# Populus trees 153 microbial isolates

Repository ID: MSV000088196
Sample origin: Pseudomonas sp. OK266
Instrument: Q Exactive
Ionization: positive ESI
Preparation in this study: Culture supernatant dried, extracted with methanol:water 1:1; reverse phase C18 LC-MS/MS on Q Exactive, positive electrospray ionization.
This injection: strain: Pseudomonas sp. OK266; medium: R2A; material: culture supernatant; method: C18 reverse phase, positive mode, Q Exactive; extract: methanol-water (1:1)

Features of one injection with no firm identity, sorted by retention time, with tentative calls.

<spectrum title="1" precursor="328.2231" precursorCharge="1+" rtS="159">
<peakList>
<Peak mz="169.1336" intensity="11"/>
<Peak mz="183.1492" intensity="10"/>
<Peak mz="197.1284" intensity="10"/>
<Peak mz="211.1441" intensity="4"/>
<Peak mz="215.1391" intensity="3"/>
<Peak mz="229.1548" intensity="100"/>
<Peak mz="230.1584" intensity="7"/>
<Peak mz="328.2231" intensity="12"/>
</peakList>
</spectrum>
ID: C16H30N3O4+; most likely C16H29N3O4 as [M+H]+. No structure assigned. Likely class: Carboxylic acids and derivatives. Estimated probability 1.00.
Possible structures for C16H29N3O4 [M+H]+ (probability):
19% Diprotin B, CC(C)CC(NC(=O)C1CCCN1C(=O)C(N)C(C)C)C(=O)O
9% CCC(C)C(NC(=O)C1CCCN1C(=O)C(N)C(C)C)C(=O)O
72% something else
Assigned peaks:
169.1336 C9H17N2O+
183.1492 C10H19N2O+
197.1284 C10H17N2O2+
229.1548 C11H21N2O3+
328.2231 C16H30N3O4+ (precursor)

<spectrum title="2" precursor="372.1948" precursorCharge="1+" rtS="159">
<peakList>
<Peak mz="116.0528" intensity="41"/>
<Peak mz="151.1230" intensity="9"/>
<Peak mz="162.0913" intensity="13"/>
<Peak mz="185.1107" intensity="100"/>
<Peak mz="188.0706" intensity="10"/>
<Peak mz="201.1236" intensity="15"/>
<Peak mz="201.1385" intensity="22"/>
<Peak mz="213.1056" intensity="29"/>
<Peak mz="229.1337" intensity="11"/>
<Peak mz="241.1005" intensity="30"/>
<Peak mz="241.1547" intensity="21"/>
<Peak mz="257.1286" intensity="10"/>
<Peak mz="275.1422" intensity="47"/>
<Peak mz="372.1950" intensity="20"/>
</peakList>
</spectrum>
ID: C17H30N3O4S+; most likely C17H29N3O4S as [M+H]+. No structure assigned. A better scan would help confirm this. Estimated probability 0.75.
Assigned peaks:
116.0528 C5H10NS+
151.1230 C9H15N2+
162.0913 C10H12NO+
185.1107 C9H17N2S+
188.0706 C11H10NO2+
201.1236 C9H17N2O3+
201.1385 C13H17N2+
213.1056 C10H17N2OS+
229.1337 C14H17N2O+
241.1005 C11H17N2O2S+
241.1547 C12H21N2O3+
257.1286 C15H17N2O2+
275.1422 C12H23N2O3S+
372.1950 C17H30N3O4S+ (precursor)

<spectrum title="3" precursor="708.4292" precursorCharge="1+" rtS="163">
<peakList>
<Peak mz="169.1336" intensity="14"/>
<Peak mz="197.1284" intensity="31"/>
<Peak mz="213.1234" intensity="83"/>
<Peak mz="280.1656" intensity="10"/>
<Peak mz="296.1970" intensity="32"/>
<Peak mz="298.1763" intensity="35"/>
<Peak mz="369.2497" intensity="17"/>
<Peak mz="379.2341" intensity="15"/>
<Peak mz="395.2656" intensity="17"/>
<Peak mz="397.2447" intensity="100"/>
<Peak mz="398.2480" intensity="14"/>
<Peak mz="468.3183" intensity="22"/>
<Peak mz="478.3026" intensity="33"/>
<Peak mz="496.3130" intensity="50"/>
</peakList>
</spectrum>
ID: [M+H]+ of C34H57N7O9; probably CC(C)C(NC(=O)C(NC(=O)C1CCCN1C(=O)C(N)C(C)O)C(C)C)C(=O)NC(C(=O)N1CCCC1C(=O)N1CCCC1C(=O)O)C(C)C or a near isomer. Likely class: Polypeptides. Estimated probability 0.80.
Possible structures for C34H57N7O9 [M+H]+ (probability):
80% CC(C)C(NC(=O)C(NC(=O)C1CCCN1C(=O)C(N)C(C)O)C(C)C)C(=O)NC(C(=O)N1CCCC1C(=O)N1CCCC1C(=O)O)C(C)C
20% something else
Assigned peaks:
169.1336 C9H17N2O+
197.1284 C10H17N2O2+
213.1234 C10H17N2O3+
280.1656 C14H22N3O3+
296.1970 C15H26N3O3+
298.1763 C14H24N3O4+
496.3130 C24H42N5O6+

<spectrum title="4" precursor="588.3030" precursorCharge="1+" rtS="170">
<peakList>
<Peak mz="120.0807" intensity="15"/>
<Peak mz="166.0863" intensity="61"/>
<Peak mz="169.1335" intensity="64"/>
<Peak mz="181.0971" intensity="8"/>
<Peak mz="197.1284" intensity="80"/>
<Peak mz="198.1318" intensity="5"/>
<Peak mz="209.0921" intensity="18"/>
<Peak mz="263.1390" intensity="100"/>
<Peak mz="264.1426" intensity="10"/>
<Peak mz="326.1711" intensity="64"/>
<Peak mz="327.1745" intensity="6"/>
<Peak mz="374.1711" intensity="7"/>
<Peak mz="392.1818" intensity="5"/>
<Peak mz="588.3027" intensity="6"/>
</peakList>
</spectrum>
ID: [M+H]+ of C29H41N5O8; probably CC(C)C(NC(=O)C1CCCN1)C(=O)NC(CCC(=O)O)C(=O)N1CCCC1C(=O)NC(Cc1ccccc1)C(=O)O or a near isomer. Likely class: Polypeptides. Estimated probability 0.80.
Possible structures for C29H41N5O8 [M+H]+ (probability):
80% CC(C)C(NC(=O)C1CCCN1)C(=O)NC(CCC(=O)O)C(=O)N1CCCC1C(=O)NC(Cc1ccccc1)C(=O)O
20% something else
Assigned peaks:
120.0807 C8H10N+
166.0863 C9H12NO2+
169.1335 C9H17N2O+
181.0971 C9H13N2O2+
197.1284 C10H17N2O2+
209.0921 C10H13N2O3+
263.1390 C14H19N2O3+
326.1711 C15H24N3O5+
374.1711 C19H24N3O5+
392.1818 C19H26N3O6+
588.3027 C29H42N5O8+ (precursor)

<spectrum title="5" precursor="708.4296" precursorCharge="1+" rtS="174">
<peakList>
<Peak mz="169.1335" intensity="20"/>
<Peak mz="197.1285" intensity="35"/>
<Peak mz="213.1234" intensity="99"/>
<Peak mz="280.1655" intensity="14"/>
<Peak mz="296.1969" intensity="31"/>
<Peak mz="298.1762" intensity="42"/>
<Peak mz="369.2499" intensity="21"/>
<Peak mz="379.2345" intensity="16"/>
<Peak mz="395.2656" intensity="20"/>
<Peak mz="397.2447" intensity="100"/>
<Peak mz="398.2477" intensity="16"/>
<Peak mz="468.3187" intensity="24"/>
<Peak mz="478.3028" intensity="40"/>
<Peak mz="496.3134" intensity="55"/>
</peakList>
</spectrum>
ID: [M+H]+ of C34H57N7O9; probably CC(C)C(NC(=O)C(NC(=O)C1CCCN1C(=O)C(N)C(C)O)C(C)C)C(=O)NC(C(=O)N1CCCC1C(=O)N1CCCC1C(=O)O)C(C)C or a near isomer. Likely class: Polypeptides. Estimated probability 0.80.
Possible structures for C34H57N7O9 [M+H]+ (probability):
80% CC(C)C(NC(=O)C(NC(=O)C1CCCN1C(=O)C(N)C(C)O)C(C)C)C(=O)NC(C(=O)N1CCCC1C(=O)N1CCCC1C(=O)O)C(C)C
20% something else
Assigned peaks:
169.1335 C9H17N2O+
197.1285 C10H17N2O2+
213.1234 C10H17N2O3+
280.1655 C14H22N3O3+
296.1969 C15H26N3O3+
298.1762 C14H24N3O4+
496.3134 C24H42N5O6+

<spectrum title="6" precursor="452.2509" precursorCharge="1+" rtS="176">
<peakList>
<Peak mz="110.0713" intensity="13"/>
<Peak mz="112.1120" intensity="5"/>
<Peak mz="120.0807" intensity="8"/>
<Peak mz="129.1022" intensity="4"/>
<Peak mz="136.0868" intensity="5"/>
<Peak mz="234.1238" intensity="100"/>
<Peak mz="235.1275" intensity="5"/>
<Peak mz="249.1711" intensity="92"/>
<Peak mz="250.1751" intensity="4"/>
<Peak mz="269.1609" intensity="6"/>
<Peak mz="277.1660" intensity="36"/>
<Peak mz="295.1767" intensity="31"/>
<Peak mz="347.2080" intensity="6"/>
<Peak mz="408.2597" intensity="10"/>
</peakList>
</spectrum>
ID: Best ion formula, uncertain: C21H34N5O6+. Estimated probability 0.60.
Assigned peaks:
110.0713 C5H8N3+
112.1120 C7H14N+
120.0807 C8H10N+
136.0868 C7H10N3+
234.1238 C12H16N3O2+
249.1711 C13H21N4O+
269.1609 C12H21N4O3+
277.1660 C14H21N4O2+
295.1767 C14H23N4O3+
347.2080 C18H27N4O3+
408.2597 C20H34N5O4+

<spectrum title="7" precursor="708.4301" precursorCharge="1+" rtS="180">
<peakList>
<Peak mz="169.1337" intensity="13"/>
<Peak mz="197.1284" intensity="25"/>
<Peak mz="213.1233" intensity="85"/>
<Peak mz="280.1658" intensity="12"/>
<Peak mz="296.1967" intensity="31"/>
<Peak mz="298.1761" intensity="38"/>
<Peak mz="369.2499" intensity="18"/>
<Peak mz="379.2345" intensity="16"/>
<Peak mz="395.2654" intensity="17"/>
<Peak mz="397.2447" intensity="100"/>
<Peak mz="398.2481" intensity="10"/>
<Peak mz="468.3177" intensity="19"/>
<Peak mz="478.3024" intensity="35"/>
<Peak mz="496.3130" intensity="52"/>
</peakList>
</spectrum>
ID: [M+H]+ of C34H57N7O9; probably CC(C)C(NC(=O)C(NC(=O)C1CCCN1C(=O)C(N)C(C)O)C(C)C)C(=O)NC(C(=O)N1CCCC1C(=O)N1CCCC1C(=O)O)C(C)C or a near isomer. Likely class: Polypeptides. Estimated probability 0.79.
Possible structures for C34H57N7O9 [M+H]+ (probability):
79% CC(C)C(NC(=O)C(NC(=O)C1CCCN1C(=O)C(N)C(C)O)C(C)C)C(=O)NC(C(=O)N1CCCC1C(=O)N1CCCC1C(=O)O)C(C)C
21% something else
Assigned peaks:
169.1337 C9H17N2O+
197.1284 C10H17N2O2+
213.1233 C10H17N2O3+
280.1658 C14H22N3O3+
296.1967 C15H26N3O3+
298.1761 C14H24N3O4+
496.3130 C24H42N5O6+

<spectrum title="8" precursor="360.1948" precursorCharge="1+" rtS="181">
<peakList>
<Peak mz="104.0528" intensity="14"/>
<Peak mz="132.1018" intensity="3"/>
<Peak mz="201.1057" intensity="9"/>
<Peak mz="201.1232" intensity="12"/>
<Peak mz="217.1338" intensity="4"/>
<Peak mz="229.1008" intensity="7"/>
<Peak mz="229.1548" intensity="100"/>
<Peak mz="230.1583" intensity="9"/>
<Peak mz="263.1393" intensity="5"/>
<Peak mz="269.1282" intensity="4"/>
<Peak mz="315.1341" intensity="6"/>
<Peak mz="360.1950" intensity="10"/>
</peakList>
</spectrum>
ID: Tentatively Met-Pro-Ile, CCC(C)C(NC(=O)C1CCCN1C(=O)C(N)CCSC)C(=O)O or a related isomer (C16H29N3O4S, [M+H]+). Estimated probability 0.51.
Assigned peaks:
104.0528 C4H10NS+
201.1057 C9H17N2OS+
201.1232 C9H17N2O3+
229.1008 C10H17N2O2S+
229.1548 C11H21N2O3+
263.1393 C14H19N2O3+
360.1950 C16H30N3O4S+ (precursor)

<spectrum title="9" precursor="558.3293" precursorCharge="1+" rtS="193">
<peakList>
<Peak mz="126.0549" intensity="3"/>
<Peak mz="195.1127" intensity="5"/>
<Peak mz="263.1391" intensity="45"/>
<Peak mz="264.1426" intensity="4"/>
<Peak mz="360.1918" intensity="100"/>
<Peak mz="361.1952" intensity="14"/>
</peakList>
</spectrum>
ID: [M+H]+ of C29H43N5O6; probably CC(C)C(N)C(=O)NC(C(=O)N1CCCC1C(=O)N1CCCC1C(=O)NC(Cc1ccccc1)C(=O)O)C(C)C or a near isomer. Likely class: Polypeptides. Estimated probability 0.78.
Possible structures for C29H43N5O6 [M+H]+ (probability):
78% CC(C)C(N)C(=O)NC(C(=O)N1CCCC1C(=O)N1CCCC1C(=O)NC(Cc1ccccc1)C(=O)O)C(C)C
22% something else
Assigned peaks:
195.1127 C10H15N2O2+
263.1391 C14H19N2O3+
360.1918 C19H26N3O4+

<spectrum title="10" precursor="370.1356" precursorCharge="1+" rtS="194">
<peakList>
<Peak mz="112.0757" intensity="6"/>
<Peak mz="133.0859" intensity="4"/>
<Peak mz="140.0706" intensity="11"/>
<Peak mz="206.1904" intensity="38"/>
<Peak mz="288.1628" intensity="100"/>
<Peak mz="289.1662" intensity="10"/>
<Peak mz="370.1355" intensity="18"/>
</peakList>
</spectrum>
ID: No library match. No formula scored well. By mass alone: 140.0706 C7H10NO2+, 112.0757 C6H10NO+.

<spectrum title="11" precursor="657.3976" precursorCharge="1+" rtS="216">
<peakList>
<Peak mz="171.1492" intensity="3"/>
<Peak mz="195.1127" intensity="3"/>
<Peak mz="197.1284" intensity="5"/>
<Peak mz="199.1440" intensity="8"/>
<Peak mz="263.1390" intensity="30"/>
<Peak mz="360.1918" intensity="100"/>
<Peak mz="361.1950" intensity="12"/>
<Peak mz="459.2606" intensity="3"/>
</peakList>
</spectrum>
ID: [M+H]+ of C34H52N6O7; probably CC(C)C(N)C(=O)NC(C(=O)NC(C(=O)N1CCCC1C(=O)N1CCCC1C(=O)NC(Cc1ccccc1)C(=O)O)C(C)C)C(C)C or a near isomer. Likely class: Polypeptides. Estimated probability 0.72.
Possible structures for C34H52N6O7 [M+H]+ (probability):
72% CC(C)C(N)C(=O)NC(C(=O)NC(C(=O)N1CCCC1C(=O)N1CCCC1C(=O)NC(Cc1ccccc1)C(=O)O)C(C)C)C(C)C
28% something else
Assigned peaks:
197.1284 C10H17N2O2+
199.1440 C10H19N2O2+
263.1390 C14H19N2O3+
360.1918 C19H26N3O4+

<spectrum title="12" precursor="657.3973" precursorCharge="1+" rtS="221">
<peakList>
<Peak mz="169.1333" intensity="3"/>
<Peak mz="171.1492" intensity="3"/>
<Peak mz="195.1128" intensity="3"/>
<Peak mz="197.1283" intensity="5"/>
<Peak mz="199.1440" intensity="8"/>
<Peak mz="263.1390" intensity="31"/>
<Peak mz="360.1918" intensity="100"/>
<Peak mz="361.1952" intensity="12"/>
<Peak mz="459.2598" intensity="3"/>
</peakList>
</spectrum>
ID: [M+H]+ of C34H52N6O7; probably CC(C)C(N)C(=O)NC(C(=O)NC(C(=O)N1CCCC1C(=O)N1CCCC1C(=O)NC(Cc1ccccc1)C(=O)O)C(C)C)C(C)C or a near isomer. Likely class: Polypeptides. Estimated probability 0.72.
Possible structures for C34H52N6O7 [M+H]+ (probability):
72% CC(C)C(N)C(=O)NC(C(=O)NC(C(=O)N1CCCC1C(=O)N1CCCC1C(=O)NC(Cc1ccccc1)C(=O)O)C(C)C)C(C)C
28% something else
Assigned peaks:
197.1283 C10H17N2O2+
199.1440 C10H19N2O2+
263.1390 C14H19N2O3+
360.1918 C19H26N3O4+

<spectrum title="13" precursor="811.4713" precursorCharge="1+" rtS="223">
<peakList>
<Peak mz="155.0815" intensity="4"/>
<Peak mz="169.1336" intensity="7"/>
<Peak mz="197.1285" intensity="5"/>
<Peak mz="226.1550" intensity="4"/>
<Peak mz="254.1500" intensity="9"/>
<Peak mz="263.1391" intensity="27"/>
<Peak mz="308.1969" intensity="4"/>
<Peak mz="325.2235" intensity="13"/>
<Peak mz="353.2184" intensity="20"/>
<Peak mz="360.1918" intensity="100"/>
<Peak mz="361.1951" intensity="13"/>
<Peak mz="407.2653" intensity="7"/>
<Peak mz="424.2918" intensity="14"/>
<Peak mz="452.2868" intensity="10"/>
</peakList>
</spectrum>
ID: Best ion formula, uncertain: C41H63N8O9+. Estimated probability 0.76.
Assigned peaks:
155.0815 C7H11N2O2+
169.1336 C9H17N2O+
197.1285 C10H17N2O2+
254.1500 C12H20N3O3+
263.1391 C14H19N2O3+
308.1969 C16H26N3O3+
360.1918 C19H26N3O4+

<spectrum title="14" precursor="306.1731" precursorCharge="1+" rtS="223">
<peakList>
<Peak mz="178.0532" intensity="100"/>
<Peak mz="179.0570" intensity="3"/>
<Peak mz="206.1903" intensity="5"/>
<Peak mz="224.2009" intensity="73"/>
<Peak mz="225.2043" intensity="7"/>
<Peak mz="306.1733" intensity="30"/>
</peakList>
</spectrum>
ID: Best ion formula, uncertain: C14H28NO4S+. Estimated probability 0.54.
Assigned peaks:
178.0532 C6H12NO3S+
206.1903 C14H24N+
224.2009 C14H26NO+
306.1733 C14H28NO4S+ (precursor)

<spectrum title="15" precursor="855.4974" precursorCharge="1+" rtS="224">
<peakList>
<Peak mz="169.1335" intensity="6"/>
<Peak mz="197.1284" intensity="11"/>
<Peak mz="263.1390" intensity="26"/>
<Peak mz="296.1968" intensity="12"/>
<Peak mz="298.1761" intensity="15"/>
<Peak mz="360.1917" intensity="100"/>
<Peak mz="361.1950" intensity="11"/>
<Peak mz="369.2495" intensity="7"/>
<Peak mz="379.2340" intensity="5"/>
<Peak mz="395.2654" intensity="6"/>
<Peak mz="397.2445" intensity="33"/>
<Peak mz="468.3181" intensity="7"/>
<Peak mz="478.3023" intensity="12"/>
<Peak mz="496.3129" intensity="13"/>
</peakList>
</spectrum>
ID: Tentatively CC(C)C(NC(=O)C(NC(=O)C1CCCN1C(=O)C(N)C(C)O)C(C)C)C(=O)NC(C(=O)N1CCCC1C(=O)N1CCCC1C(=O)NC(Cc1ccccc1)C(=O)O)C(C)C or a related isomer (C43H66N8O10, [M+H]+). Likely class: Polypeptides. Estimated probability 0.63.
Possible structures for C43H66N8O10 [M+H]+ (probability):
63% CC(C)C(NC(=O)C(NC(=O)C1CCCN1C(=O)C(N)C(C)O)C(C)C)C(=O)NC(C(=O)N1CCCC1C(=O)N1CCCC1C(=O)NC(Cc1ccccc1)C(=O)O)C(C)C
37% something else
Assigned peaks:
169.1335 C9H17N2O+
197.1284 C10H17N2O2+
263.1390 C14H19N2O3+
296.1968 C15H26N3O3+
298.1761 C14H24N3O4+
360.1917 C19H26N3O4+

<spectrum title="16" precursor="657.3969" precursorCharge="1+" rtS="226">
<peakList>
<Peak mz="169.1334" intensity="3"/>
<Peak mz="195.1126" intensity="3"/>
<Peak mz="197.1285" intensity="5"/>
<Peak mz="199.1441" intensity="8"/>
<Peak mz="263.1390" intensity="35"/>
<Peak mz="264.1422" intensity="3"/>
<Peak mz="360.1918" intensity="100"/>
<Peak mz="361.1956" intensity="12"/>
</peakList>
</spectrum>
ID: [M+H]+ of C34H52N6O7; probably CC(C)C(N)C(=O)NC(C(=O)NC(C(=O)N1CCCC1C(=O)N1CCCC1C(=O)NC(Cc1ccccc1)C(=O)O)C(C)C)C(C)C or a near isomer. Likely class: Polypeptides. Estimated probability 0.72.
Possible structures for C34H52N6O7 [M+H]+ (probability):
72% CC(C)C(N)C(=O)NC(C(=O)NC(C(=O)N1CCCC1C(=O)N1CCCC1C(=O)NC(Cc1ccccc1)C(=O)O)C(C)C)C(C)C
28% something else
Assigned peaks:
197.1285 C10H17N2O2+
199.1441 C10H19N2O2+
263.1390 C14H19N2O3+
360.1918 C19H26N3O4+

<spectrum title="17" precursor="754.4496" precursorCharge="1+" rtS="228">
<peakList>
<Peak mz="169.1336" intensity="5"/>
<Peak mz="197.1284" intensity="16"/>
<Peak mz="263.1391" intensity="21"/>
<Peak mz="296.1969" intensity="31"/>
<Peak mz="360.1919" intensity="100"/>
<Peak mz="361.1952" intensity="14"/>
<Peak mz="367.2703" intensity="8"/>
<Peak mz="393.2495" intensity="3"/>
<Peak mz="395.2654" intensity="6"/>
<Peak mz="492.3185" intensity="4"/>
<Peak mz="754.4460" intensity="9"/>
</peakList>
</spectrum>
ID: C39H60N7O8+; most likely C39H59N7O8 as [M+H]+. No structure assigned. Likely class: Polypeptides. Estimated probability 0.88.
Possible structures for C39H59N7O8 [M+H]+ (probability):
12% CC(C)C(N)C(=O)N1CCCC1C(=O)NC(C(=O)NC(C(=O)N1CCCC1C(=O)N1CCCC1C(=O)NC(Cc1ccccc1)C(=O)O)C(C)C)C(C)C (in silico)
88% something else
Assigned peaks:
169.1336 C9H17N2O+
197.1284 C10H17N2O2+
263.1391 C14H19N2O3+
296.1969 C15H26N3O3+
360.1919 C19H26N3O4+
754.4460 C39H60N7O8+ (precursor)

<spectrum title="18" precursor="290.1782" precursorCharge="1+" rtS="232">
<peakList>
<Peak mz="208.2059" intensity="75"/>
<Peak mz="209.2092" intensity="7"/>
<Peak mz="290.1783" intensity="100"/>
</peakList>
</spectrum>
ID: Best ion formula, uncertain: C14H28NO3S+. This ion alone may not settle the call. Estimated probability 0.53.
Assigned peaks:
208.2059 C14H26N+
290.1783 C14H28NO3S+ (precursor)

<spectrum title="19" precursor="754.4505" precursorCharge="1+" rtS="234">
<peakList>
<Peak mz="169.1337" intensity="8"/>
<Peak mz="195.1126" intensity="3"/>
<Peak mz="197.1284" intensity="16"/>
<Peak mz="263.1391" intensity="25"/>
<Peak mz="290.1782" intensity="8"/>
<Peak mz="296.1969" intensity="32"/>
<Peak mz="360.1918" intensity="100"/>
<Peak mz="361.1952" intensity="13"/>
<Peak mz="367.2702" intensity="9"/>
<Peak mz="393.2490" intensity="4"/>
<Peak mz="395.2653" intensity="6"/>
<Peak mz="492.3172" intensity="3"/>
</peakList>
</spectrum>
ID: Best ion formula, uncertain: C39H60N7O8+. Estimated probability 0.69.
Possible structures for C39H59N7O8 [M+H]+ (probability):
7% CC(C)C(NC(=O)C1CCCN1)C(=O)NC(C(=O)NC(C(=O)N1CCCC1C(=O)N1CCCC1C(=O)NC(Cc1ccccc1)C(=O)O)C(C)C)C(C)C (in silico)
3% CC(C)C(N)C(=O)N1CCCC1C(=O)NC(C(=O)NC(C(=O)N1CCCC1C(=O)N1CCCC1C(=O)NC(Cc1ccccc1)C(=O)O)C(C)C)C(C)C (in silico)
90% something else
Assigned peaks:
169.1337 C9H17N2O+
197.1284 C10H17N2O2+
263.1391 C14H19N2O3+
296.1969 C15H26N3O3+
360.1918 C19H26N3O4+

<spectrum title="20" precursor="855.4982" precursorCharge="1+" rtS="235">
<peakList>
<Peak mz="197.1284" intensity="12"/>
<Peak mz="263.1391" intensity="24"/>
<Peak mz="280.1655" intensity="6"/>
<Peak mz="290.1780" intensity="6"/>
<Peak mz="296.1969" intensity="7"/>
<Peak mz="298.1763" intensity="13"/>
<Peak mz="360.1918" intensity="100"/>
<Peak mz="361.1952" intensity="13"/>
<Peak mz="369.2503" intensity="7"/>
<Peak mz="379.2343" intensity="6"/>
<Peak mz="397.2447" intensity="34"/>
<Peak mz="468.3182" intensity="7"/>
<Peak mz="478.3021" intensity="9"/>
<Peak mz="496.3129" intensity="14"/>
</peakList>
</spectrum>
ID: Tentatively CC(C)C(NC(=O)C(NC(=O)C1CCCN1C(=O)C(N)C(C)O)C(C)C)C(=O)NC(C(=O)N1CCCC1C(=O)N1CCCC1C(=O)NC(Cc1ccccc1)C(=O)O)C(C)C or a related isomer (C43H66N8O10, [M+H]+). Likely class: Polypeptides. Estimated probability 0.61.
Possible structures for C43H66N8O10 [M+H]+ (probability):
61% CC(C)C(NC(=O)C(NC(=O)C1CCCN1C(=O)C(N)C(C)O)C(C)C)C(=O)NC(C(=O)N1CCCC1C(=O)N1CCCC1C(=O)NC(Cc1ccccc1)C(=O)O)C(C)C
39% something else
Assigned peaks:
197.1284 C10H17N2O2+
263.1391 C14H19N2O3+
280.1655 C14H22N3O3+
296.1969 C15H26N3O3+
298.1763 C14H24N3O4+
360.1918 C19H26N3O4+

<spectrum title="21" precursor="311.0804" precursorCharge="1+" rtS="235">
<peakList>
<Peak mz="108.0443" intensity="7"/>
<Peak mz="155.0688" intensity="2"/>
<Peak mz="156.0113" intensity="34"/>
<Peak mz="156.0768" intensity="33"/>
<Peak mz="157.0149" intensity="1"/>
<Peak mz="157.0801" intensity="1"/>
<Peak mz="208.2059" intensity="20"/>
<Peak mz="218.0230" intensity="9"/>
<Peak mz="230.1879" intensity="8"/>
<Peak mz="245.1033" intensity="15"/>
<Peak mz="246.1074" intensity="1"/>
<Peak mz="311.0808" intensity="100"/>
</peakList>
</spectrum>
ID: [M+H]+ of C12H14N4O4S, probably Sulfadimethoxine, COc1cc(NS(=O)(=O)c2ccc(N)cc2)nc(OC)n1. Likely class: Benzene and substituted derivatives. Estimated probability 0.76.
Possible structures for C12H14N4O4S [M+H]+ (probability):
76% Sulfadimethoxine, COc1cc(NS(=O)(=O)c2ccc(N)cc2)nc(OC)n1
9% sulphamoprine, COc1cc(OC)nc(NS(=O)(=O)c2ccc(N)cc2)n1
5% Sulfadoxine, COc1ncnc(NS(=O)(=O)c2ccc(N)cc2)c1OC
10% something else
Assigned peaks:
108.0443 C6H6NO+
156.0113 C6H6NO2S+
156.0768 C6H10N3O2+
218.0230 C6H8N3O4S+
245.1033 C12H13N4O2+
311.0808 C12H15N4O4S+ (precursor)

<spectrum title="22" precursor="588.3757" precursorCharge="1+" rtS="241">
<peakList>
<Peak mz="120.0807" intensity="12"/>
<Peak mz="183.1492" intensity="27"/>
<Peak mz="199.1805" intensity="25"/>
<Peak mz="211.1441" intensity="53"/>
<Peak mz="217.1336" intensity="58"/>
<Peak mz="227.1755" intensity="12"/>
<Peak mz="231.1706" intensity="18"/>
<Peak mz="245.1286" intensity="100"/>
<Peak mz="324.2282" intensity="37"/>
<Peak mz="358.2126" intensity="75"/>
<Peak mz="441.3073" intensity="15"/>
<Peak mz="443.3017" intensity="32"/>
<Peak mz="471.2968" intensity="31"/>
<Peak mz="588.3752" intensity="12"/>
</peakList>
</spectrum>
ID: Tentatively CCC(C)C(NC(=O)C1CCCN1C(=O)C(N)Cc1ccccc1)C(=O)NC(CC(C)C)C(=O)NC(C(=O)O)C(C)C or a related isomer (C31H49N5O6, [M+H]+). Likely class: Polypeptides. Estimated probability 0.52.
Possible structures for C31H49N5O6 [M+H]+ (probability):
15% CCC(C)C(NC(=O)C(NC(=O)C1CCCN1C(=O)C(N)Cc1ccccc1)C(C)CC)C(=O)NC(C(=O)O)C(C)C
4% CCC(C)C(NC(=O)C1CCCN1C(=O)C(N)Cc1ccccc1)C(=O)NC(CC(C)C)C(=O)NC(C(=O)O)C(C)C
81% something else
Assigned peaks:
120.0807 C8H10N+
183.1492 C10H19N2O+
199.1805 C11H23N2O+
211.1441 C11H19N2O2+
217.1336 C13H17N2O+
227.1755 C12H23N2O2+
231.1706 C11H23N2O3+
245.1286 C14H17N2O2+
324.2282 C17H30N3O3+
358.2126 C20H28N3O3+
441.3073 C22H41N4O5+
443.3017 C25H39N4O3+
471.2968 C26H39N4O4+
588.3752 C31H50N5O6+ (precursor)

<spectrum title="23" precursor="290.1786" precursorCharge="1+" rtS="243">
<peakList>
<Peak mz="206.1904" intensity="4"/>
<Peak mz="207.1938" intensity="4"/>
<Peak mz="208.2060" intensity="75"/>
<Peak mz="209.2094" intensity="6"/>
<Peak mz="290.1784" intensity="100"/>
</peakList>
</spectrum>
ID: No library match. Tentative formulas, best first: C14H28NO3S+, score 0.66. The first would be C14H27NO3S as [M+H]+. If C14H28NO3S+: peaks explained: 208.2060 C14H26N+, 206.1904 C14H24N+.

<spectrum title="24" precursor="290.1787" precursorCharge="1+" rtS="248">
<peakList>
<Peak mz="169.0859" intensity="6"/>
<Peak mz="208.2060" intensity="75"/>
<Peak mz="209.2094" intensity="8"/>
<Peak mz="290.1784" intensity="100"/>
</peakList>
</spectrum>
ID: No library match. Tentative formulas, best first: C14H28NO3S+, score 0.76. The first would be C14H27NO3S as [M+H]+. If C14H28NO3S+: main product ions: 208.2060 C14H26N+, 169.0859 C9H13O3+.

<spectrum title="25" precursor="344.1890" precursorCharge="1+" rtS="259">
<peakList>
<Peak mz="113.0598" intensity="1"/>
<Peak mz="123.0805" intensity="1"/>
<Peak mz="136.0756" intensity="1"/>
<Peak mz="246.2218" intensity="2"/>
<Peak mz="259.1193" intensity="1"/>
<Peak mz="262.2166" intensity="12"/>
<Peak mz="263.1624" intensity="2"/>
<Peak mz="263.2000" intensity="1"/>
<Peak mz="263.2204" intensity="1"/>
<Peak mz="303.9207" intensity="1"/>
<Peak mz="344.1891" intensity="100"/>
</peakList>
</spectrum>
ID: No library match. Tentative formulas, best first: C17H30NO4S+, score 0.53. The first would be C17H29NO4S as [M+H]+. If C17H30NO4S+: main product ions: 263.2000 C17H27O2+, 262.2166 C17H28NO+, 246.2218 C17H28N+, 136.0756 C8H10NO+, 123.0805 C8H11O+, 113.0598 C6H9O2+.

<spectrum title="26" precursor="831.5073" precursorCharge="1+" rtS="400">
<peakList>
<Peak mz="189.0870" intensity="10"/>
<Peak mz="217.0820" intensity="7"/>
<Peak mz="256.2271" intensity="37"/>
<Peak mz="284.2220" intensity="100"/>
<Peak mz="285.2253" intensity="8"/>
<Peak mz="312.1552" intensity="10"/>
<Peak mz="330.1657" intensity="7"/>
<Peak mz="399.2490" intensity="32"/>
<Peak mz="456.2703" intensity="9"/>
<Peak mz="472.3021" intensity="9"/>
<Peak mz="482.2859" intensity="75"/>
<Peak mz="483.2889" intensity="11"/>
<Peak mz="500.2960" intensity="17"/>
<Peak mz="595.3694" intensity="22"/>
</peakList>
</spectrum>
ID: Best ion formula, uncertain: C39H71N6O13+. Estimated probability 0.67.
Assigned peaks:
189.0870 C7H13N2O4+
217.0820 C8H13N2O5+
256.2271 C15H30NO2+
284.2220 C16H30NO3+
312.1552 C14H22N3O5+
330.1657 C14H24N3O6+
399.2490 C20H35N2O6+
472.3021 C23H42N3O7+
482.2859 C24H40N3O7+
500.2960 C24H42N3O8+

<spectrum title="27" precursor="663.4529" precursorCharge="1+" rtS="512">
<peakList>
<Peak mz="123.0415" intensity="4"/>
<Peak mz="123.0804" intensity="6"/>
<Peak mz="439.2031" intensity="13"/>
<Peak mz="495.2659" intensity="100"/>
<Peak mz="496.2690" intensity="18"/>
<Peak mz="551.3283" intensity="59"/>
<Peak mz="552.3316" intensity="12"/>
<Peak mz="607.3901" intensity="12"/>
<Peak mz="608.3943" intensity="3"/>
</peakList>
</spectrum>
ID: [M+H]+ of C42H63O4P, probably Tris(2,4-di-tert-butylphenyl)phosphate, CC(C)(C)c1ccc(OP(=O)(Oc2ccc(C(C)(C)C)cc2C(C)(C)C)Oc2ccc(C(C)(C)C)cc2C(C)(C)C)c(C(C)(C)C)c1. Likely class: Organic phosphoric acids and derivatives. Estimated probability 0.82.
Possible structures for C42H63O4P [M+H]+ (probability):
82% Tris(2,4-di-tert-butylphenyl)phosphate, CC(C)(C)c1ccc(OP(=O)(Oc2ccc(C(C)(C)C)cc2C(C)(C)C)Oc2ccc(C(C)(C)C)cc2C(C)(C)C)c(C(C)(C)C)c1
18% something else
Assigned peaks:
123.0804 C8H11O+
439.2031 C26H32O4P+
495.2659 C30H40O4P+
551.3283 C34H48O4P+
607.3901 C38H56O4P+

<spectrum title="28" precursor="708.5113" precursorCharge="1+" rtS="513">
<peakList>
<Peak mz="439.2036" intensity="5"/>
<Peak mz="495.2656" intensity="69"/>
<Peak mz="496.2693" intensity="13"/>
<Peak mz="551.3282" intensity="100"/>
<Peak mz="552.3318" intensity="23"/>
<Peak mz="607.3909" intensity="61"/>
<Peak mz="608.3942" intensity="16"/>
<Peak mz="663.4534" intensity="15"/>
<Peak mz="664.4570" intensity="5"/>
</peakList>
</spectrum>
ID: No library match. Tentative formulas, best first: C44H71NO4P+, score 0.16. Precursor loses C2H7N to 663.4534.

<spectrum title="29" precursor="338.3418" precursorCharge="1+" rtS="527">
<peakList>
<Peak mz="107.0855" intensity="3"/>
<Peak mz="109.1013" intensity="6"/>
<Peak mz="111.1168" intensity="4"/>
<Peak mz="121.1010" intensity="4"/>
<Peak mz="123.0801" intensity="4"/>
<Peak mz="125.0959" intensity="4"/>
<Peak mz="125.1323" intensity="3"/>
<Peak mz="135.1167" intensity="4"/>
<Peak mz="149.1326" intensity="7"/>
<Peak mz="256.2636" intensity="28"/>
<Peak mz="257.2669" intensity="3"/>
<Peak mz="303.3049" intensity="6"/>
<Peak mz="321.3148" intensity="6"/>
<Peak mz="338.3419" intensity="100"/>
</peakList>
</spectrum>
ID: C22H44NO+; most likely C22H43NO as [M+H]+. No structure assigned. Estimated probability 0.90.
Assigned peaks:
107.0855 C8H11+
109.1013 C8H13+
111.1168 C8H15+
121.1010 C9H13+
123.0801 C8H11O+
125.0959 C8H13O+
125.1323 C9H17+
135.1167 C10H15+
149.1326 C11H17+
256.2636 C16H34NO+
303.3049 C22H39+
321.3148 C22H41O+
338.3419 C22H44NO+ (precursor)
